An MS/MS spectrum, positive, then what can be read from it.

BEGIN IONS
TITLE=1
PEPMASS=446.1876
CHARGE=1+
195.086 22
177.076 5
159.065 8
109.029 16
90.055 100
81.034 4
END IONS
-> Candidate ion formulas, none certain: C16H32NO13+ (91% of fragment height). Under C16H32NO13+: fragments: 195.086 C7H15O6+, 177.076 C7H13O5+, 159.065 C7H11O4+, 109.029 C6H5O2+, 81.034 C5H5O+. Observed at 1.8 min.

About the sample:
Organism: Hedera canariensis
MS platform: Orbitrap Fusion
Setting: botanical garden, adult live plants
Material: leaf
Title: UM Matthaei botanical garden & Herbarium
